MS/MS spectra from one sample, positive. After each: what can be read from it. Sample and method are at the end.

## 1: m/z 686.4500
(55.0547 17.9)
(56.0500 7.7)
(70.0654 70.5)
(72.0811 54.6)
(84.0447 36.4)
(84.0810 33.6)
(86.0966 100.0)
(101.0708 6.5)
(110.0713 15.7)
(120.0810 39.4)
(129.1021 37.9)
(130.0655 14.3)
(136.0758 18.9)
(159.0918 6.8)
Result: Small ions: 159.0918 C10H11N2+, 136.0758 C8H10NO+, 130.0655 C9H8N+, 129.1021 C6H13N2O+, 120.0810 C8H10N+, 110.0713 C5H8N3+, 101.0708 C4H9N2O+, 86.0966 C5H12N+, 84.0810 C5H10N+, 84.0447 C4H6NO+, 72.0811 C4H10N+, 70.0654 C4H8N+, 56.0500 C3H6N+, 55.0547 C4H7+. RT 279 s.

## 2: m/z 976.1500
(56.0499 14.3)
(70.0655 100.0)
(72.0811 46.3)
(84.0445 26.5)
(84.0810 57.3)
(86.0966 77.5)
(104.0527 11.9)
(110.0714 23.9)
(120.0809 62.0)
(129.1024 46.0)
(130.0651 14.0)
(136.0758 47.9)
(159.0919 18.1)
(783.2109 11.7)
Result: Small ions: 159.0919 C10H11N2+, 136.0758 C8H10NO+, 130.0651 C9H8N+, 129.1024 C6H13N2O+, 120.0809 C8H10N+, 110.0714 C5H8N3+, 86.0966 C5H12N+, 84.0810 C5H10N+, 84.0445 C4H6NO+, 72.0811 C4H10N+, 70.0655 C4H8N+, 56.0499 C3H6N+. RT 280 s.

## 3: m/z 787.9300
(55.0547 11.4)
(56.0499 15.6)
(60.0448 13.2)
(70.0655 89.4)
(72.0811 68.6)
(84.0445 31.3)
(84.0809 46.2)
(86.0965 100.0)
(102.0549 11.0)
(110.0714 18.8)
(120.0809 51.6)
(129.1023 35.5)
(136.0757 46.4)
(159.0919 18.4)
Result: Small ions: 159.0919 C10H11N2+, 136.0757 C8H10NO+, 129.1023 C6H13N2O+, 120.0809 C8H10N+, 110.0714 C5H8N3+, 102.0549 C4H8NO2+, 86.0965 C5H12N+, 84.0809 C5H10N+, 84.0445 C4H6NO+, 72.0811 C4H10N+, 70.0655 C4H8N+, 60.0448 C2H6NO+, 56.0499 C3H6N+, 55.0547 C4H7+. RT 281 s.

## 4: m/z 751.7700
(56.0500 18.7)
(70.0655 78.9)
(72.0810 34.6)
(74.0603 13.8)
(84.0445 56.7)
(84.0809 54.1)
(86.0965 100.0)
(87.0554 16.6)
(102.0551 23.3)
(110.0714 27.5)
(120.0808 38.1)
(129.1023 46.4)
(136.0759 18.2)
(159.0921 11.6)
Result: Small ions: 159.0921 C10H11N2+, 136.0759 C8H10NO+, 129.1023 C6H13N2O+, 120.0808 C8H10N+, 110.0714 C5H8N3+, 102.0551 C4H8NO2+, 87.0554 C3H7N2O+, 86.0965 C5H12N+, 84.0809 C5H10N+, 84.0445 C4H6NO+, 74.0603 C3H8NO+, 72.0810 C4H10N+, 70.0655 C4H8N+, 56.0500 C3H6N+. RT 290 s.

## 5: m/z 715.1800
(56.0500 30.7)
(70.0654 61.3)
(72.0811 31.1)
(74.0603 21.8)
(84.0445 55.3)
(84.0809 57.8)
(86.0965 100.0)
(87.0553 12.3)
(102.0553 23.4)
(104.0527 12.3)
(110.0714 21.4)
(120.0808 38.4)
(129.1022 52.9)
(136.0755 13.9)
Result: Small ions: 129.1022 C6H13N2O+, 120.0808 C8H10N+, 110.0714 C5H8N3+, 102.0553 C4H8NO2+, 87.0553 C3H7N2O+, 86.0965 C5H12N+, 84.0809 C5H10N+, 84.0445 C4H6NO+, 74.0603 C3H8NO+, 72.0811 C4H10N+, 70.0654 C4H8N+, 56.0500 C3H6N+. RT 307 s.

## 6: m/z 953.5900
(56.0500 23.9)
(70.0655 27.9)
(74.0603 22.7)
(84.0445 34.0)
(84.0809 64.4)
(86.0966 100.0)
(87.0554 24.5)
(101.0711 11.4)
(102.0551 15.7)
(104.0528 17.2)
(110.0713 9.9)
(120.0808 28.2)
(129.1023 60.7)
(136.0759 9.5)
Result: Small ions: 136.0759 C8H10NO+, 129.1023 C6H13N2O+, 120.0808 C8H10N+, 110.0713 C5H8N3+, 102.0551 C4H8NO2+, 101.0711 C4H9N2O+, 87.0554 C3H7N2O+, 86.0966 C5H12N+, 84.0809 C5H10N+, 84.0445 C4H6NO+, 74.0603 C3H8NO+, 70.0655 C4H8N+, 56.0500 C3H6N+. RT 719 s.

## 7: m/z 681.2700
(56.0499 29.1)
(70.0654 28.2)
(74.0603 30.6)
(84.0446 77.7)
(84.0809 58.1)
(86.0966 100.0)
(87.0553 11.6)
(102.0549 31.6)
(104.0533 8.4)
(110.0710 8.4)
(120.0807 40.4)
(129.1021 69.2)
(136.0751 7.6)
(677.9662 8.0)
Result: Small ions: 120.0807 C8H10N+, 110.0710 C5H8N3+, 102.0549 C4H8NO2+, 87.0553 C3H7N2O+, 86.0966 C5H12N+, 84.0809 C5H10N+, 84.0446 C4H6NO+, 74.0603 C3H8NO+, 70.0654 C4H8N+, 56.0499 C3H6N+. RT 720 s.

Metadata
Organism: Mus musculus
MS platform: Q Exactive
Method: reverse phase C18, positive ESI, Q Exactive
Extract: methanol-water (1:1)
Dataset: ABX 3D Mouse Plates 1-16
Tags: 3DMouse
